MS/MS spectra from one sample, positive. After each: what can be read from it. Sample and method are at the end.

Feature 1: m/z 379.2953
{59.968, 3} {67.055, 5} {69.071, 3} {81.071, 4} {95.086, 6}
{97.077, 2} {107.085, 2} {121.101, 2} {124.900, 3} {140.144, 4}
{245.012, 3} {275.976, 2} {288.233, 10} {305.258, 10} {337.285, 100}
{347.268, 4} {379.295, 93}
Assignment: Ion formula probably C22H39N2O3+. Energy setting: 27.5.
Peaks: 379.295: precursor; 337.285: C20H37N2O2+ (loss of C2H2O); 305.258: C19H33N2O+ (loss of C3H6O2); 288.233: C19H30NO+ (loss of C3H9NO2); 95.086: C7H11+; 81.071: C6H9+; 67.055: C5H7+

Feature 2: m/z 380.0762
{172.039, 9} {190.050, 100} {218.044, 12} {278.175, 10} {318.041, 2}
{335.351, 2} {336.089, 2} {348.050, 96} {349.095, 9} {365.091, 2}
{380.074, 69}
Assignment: Formula candidates: C20H14NO7+ (54% of fragment height); C12H18N3O9S+ (62% of fragment height). Under C20H14NO7+: main product ions: 348.050 C19H10NO6+, 190.050 C10H8NO3+, 172.039 C10H6NO2+. Precursor loses CH4O to 348.050. Energy setting: 27.5.

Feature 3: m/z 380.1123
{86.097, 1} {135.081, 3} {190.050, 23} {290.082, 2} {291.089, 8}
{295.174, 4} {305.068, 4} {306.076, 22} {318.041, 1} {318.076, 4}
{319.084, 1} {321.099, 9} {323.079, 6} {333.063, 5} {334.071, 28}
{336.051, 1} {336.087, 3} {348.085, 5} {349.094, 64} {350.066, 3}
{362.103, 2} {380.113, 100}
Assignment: C21H18NO6+; most likely C21H17NO6 as [M+H]+. No structure assigned. Energy setting: 27.5.
Peaks: 380.113: precursor; 350.066: C19H12NO6+ (loss of C2H6); 349.094: C20H15NO5+•; 336.087: C19H14NO5+ (loss of C2H4O); 334.071: C19H12NO5+ (loss of C2H6O); 321.099: C19H15NO4+•; 318.076: C19H12NO4+ (loss of C2H6O2); 306.076: C18H12NO4+ (loss of C3H6O2); 291.089: C18H13NO3+•; 190.050: C10H8NO3+; 135.081: C9H11O+

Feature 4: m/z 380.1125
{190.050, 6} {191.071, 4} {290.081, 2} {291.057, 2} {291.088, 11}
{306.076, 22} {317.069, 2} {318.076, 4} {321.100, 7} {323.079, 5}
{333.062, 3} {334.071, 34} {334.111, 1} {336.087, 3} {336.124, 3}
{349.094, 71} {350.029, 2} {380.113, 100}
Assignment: C21H18NO6+; most likely C21H17NO6 as [M+H]+. No structure assigned. Energy setting: 27.5.
Peaks: 380.113: precursor; 349.094: C20H15NO5+•; 336.124: C20H18NO4+ (loss of CO2); 336.087: C19H14NO5+ (loss of C2H4O); 334.071: C19H12NO5+ (loss of C2H6O); 318.076: C19H12NO4+ (loss of C2H6O2); 306.076: C18H12NO4+ (loss of C3H6O2); 191.071: C11H11O3+; 190.050: C10H8NO3+

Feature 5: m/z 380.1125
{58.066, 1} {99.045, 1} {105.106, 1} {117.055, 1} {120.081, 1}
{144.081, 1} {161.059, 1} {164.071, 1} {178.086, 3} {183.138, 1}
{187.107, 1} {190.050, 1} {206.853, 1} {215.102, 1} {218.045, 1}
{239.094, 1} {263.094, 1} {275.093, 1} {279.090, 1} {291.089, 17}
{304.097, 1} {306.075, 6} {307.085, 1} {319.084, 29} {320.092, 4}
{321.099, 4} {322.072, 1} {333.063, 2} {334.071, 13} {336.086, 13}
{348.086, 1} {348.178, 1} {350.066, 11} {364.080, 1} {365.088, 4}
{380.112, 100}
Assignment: C21H18NO6+; most likely C21H17NO6 as [M+H]+. No structure assigned. Energy setting: 27.5.
Peaks: 380.112: precursor; 365.088: C20H15NO6+•; 350.066: C19H12NO6+ (loss of C2H6); 336.086: C19H14NO5+ (loss of C2H4O); 334.071: C19H12NO5+ (loss of C2H6O); 321.099: C19H15NO4+•; 320.092: C19H14NO4+ (loss of C2H4O2); 319.084: C19H13NO4+•; 306.075: C18H12NO4+ (loss of C3H6O2); 291.089: C18H13NO3+•; 190.050: C10H8NO3+; 178.086: C10H12NO2+; 164.071: C9H10NO2+; 99.045: C5H7O2+

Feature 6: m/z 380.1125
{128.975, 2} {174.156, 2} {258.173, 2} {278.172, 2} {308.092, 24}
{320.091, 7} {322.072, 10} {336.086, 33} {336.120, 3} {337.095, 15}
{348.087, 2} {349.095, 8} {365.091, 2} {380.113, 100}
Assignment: C21H18NO6+; most likely C21H17NO6 as [M+H]+. No structure assigned. Energy setting: 27.5.
Structure candidates, most likely first: COC(=O)c1coc2cc(Oc3ccnc4cc(OC)c(OC)cc34)ccc12 as [M+H]+, p=12%; COc1cc(O)c2c[n+]3ccc4cc5c(c(OC)c4c3cc2c1OC)OCO5 as [M]+, p=10%; COc1cc2c(cc1O)CCn1c-2cc2c3cc(OC)c(O)cc3oc(=O)c21 as [M+H]+, p=5%; COc1cc(-c2cc(C(=O)O)c3cc4c(cc3n2)OCCO4)cc(OC)c1OC as [M+H-H2O]+, p=4%; COc1cc2cc3c4cc5c(cc4c(=O)n-3ccc2c(OC)c1OC)OCO5 as [M+H]+, p=4%; none of these, p=65%
Peaks: 380.113: precursor; 349.095: C20H15NO5+•; 348.087: C20H14NO5+ (loss of CH4O); 337.095: C19H15NO5+•; 336.086: C19H14NO5+ (loss of C2H4O); 322.072: C18H12NO5+ (loss of C3H6O); 320.091: C19H14NO4+ (loss of C2H4O2); 308.092: C18H14NO4+ (loss of C3H4O2)

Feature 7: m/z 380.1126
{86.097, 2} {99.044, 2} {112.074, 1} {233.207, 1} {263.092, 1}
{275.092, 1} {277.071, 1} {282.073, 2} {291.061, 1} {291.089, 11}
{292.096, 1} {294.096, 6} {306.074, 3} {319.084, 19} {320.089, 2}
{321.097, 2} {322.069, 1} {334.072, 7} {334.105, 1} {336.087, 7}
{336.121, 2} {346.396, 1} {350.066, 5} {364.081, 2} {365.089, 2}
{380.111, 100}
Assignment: Precursor loses C2H6O to 334.072. Small ions: 99.044 C5H7O2+, 86.097 C5H12N+. Energy setting: 27.5.

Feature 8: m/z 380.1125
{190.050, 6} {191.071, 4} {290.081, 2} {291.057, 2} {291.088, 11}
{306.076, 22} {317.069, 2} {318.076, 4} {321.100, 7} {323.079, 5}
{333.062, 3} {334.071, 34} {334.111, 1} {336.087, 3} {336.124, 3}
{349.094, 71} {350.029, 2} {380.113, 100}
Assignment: C21H18NO6+; most likely C21H17NO6 as [M+H]+. No structure assigned. Energy setting: 27.5.
Peaks: 380.113: precursor; 349.094: C20H15NO5+•; 336.124: C20H18NO4+ (loss of CO2); 336.087: C19H14NO5+ (loss of C2H4O); 334.071: C19H12NO5+ (loss of C2H6O); 318.076: C19H12NO4+ (loss of C2H6O2); 306.076: C18H12NO4+ (loss of C3H6O2); 191.071: C11H11O3+; 190.050: C10H8NO3+

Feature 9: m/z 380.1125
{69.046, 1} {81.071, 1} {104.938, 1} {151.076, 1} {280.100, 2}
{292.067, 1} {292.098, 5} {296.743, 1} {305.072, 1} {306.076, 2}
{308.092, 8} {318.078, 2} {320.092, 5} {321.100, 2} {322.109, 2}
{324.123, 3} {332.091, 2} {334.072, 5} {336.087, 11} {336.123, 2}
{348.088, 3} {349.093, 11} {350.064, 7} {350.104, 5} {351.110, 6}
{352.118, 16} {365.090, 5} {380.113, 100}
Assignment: C21H18NO6+; most likely C21H17NO6 as [M+H]+. No structure assigned. Energy setting: 27.5.
Peaks: 380.113: precursor; 365.090: C20H15NO6+•; 352.118: C20H18NO5+ (loss of CO); 351.110: C20H17NO5+•; 350.104: C20H16NO5+ (loss of CH2O); 348.088: C20H14NO5+ (loss of CH4O); 336.123: C20H18NO4+ (loss of CO2); 336.087: C19H14NO5+ (loss of C2H4O); 334.072: C19H12NO5+ (loss of C2H6O); 332.091: C20H14NO4+ (loss of CH4O2); 324.123: C19H18NO4+ (loss of C2O2); 322.109: C19H16NO4+ (loss of C2H2O2); 321.100: C19H15NO4+•; 320.092: C19H14NO4+ (loss of C2H4O2); 308.092: C18H14NO4+ (loss of C3H4O2); 306.076: C18H12NO4+ (loss of C3H6O2); 151.076: C9H11O2+; 81.071: C6H9+

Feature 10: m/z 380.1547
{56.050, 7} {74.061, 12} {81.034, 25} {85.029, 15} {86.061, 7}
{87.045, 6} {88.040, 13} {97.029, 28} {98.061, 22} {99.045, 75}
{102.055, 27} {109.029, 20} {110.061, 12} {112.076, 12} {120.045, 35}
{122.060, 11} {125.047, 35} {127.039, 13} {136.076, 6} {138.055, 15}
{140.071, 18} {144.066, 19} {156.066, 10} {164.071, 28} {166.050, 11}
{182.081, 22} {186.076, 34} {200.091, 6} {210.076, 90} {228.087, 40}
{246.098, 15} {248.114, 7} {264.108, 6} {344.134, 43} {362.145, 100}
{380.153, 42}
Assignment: Ion formula probably C15H26NO10+. Energy setting: 27.5.
Peaks: 380.153: precursor; 362.145: C15H24NO9+ (loss of H2O); 344.134: C15H22NO8+ (loss of 2 H2O); 264.108: C10H18NO7+; 246.098: C10H16NO6+; 228.087: C10H14NO5+; 186.076: C8H12NO4+; 182.081: C9H12NO3+; 166.050: C8H8NO3+; 164.071: C9H10NO2+; 156.066: C7H10NO3+; 144.066: C6H10NO3+; 140.071: C7H10NO2+; 138.055: C7H8NO2+; 136.076: C8H10NO+; 127.039: C6H7O3+; 125.047: C6H7NO2+•; 122.060: C7H8NO+; 120.045: C7H6NO+; 112.076: C6H10NO+; 110.061: C6H8NO+; 109.029: C6H5O2+; 102.055: C4H8NO2+; 99.045: C5H7O2+; 98.061: C5H8NO+; 97.029: C5H5O2+; 88.040: C3H6NO2+; 87.045: C4H7O2+; 86.061: C4H8NO+; 85.029: C4H5O2+; 81.034: C5H5O+; 74.061: C3H8NO+; 56.050: C3H6N+

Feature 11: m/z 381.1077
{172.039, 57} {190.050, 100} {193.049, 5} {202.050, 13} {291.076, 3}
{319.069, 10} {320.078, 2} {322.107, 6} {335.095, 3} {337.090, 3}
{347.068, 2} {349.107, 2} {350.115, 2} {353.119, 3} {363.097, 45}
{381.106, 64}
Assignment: Formula candidates: C20H17N2O6+ (67% of fragment height). If right, neutral C20H16N2O6, [M+H]+. Under C20H17N2O6+: assigned ions: 363.097 C20H15N2O5+, 322.107 C19H16NO4+, 202.050 C11H8NO3+, 193.049 C10H9O4+, 190.050 C10H8NO3+, 172.039 C10H6NO2+. Precursor loses H2O to 363.097. Energy setting: 27.5.

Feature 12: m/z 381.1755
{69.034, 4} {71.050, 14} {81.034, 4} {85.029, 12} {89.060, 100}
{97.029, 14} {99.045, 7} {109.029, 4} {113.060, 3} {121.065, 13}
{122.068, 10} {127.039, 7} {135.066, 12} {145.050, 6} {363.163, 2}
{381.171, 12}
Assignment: C16H29O10+; most likely C16H28O10 as [M+H]+. No structure assigned. Energy setting: 27.5.
Peaks: 145.050: C6H9O4+; 135.066: C5H11O4+; 127.039: C6H7O3+; 121.065: C8H9O+; 109.029: C6H5O2+; 99.045: C5H7O2+; 97.029: C5H5O2+; 89.060: C4H9O2+; 85.029: C4H5O2+; 81.034: C5H5O+; 71.050: C4H7O+; 69.034: C4H5O+

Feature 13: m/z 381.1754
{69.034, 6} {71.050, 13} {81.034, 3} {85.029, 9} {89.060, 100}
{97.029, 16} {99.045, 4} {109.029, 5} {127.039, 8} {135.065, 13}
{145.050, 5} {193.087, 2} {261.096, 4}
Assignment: C16H29O10+; most likely C16H28O10 as [M+H]+. No structure assigned. Energy setting: 27.5.
Peaks: 261.096: C11H17O7+; 145.050: C6H9O4+; 135.065: C5H11O4+; 127.039: C6H7O3+; 109.029: C6H5O2+; 99.045: C5H7O2+; 97.029: C5H5O2+; 89.060: C4H9O2+; 85.029: C4H5O2+; 71.050: C4H7O+; 69.034: C4H5O+

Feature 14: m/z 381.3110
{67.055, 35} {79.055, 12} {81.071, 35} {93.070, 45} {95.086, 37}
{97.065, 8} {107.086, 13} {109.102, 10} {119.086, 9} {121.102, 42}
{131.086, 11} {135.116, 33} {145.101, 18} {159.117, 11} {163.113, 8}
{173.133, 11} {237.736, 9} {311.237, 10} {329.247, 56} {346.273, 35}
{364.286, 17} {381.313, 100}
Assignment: Ion formula probably C22H41N2O3+. The call may need more than this one scan. Energy setting: 27.5.
Peaks: 381.313: precursor; 364.286: C22H38NO3+ (loss of NH3); 346.273: C22H36NO2+ (loss of H2O + NH3); 173.133: C13H17+; 163.113: C11H15O+; 159.117: C12H15+; 145.101: C11H13+; 135.116: C10H15+; 131.086: C10H11+; 121.102: C9H13+; 119.086: C9H11+; 109.102: C8H13+; 107.086: C8H11+; 97.065: C6H9O+; 95.086: C7H11+; 93.070: C7H9+; 81.071: C6H9+; 79.055: C6H7+; 67.055: C5H7+

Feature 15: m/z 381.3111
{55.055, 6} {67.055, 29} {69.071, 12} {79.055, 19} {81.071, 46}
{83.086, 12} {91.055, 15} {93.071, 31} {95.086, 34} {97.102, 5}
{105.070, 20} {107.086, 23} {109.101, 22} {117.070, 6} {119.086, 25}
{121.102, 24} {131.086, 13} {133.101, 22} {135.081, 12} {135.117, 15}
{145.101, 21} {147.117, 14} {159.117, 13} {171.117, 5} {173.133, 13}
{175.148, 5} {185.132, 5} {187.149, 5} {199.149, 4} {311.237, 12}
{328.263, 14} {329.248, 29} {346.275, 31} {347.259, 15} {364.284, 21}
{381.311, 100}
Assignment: Ion formula probably C22H41N2O3+. The call may need more than this one scan. Energy setting: 27.5.
Peaks: 381.311: precursor; 364.284: C22H38NO3+ (loss of NH3); 346.275: C22H36NO2+ (loss of H2O + NH3); 328.263: C22H34NO+ (loss of 2 H2O + NH3); 187.149: C14H19+; 185.132: C14H17+; 175.148: C13H19+; 173.133: C13H17+; 171.117: C13H15+; 159.117: C12H15+; 147.117: C11H15+; 145.101: C11H13+; 135.117: C10H15+; 135.081: C9H11O+; 133.101: C10H13+; 131.086: C10H11+; 121.102: C9H13+; 119.086: C9H11+; 117.070: C9H9+; 109.101: C8H13+; 107.086: C8H11+; 105.070: C8H9+; 97.102: C7H13+; 95.086: C7H11+; 93.071: C7H9+; 91.055: C7H7+; 83.086: C6H11+; 81.071: C6H9+; 79.055: C6H7+; 69.071: C5H9+; 67.055: C5H7+; 55.055: C4H7+

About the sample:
Source given for the study: Coptis chinensis
Acquired on: Q Exactive
Data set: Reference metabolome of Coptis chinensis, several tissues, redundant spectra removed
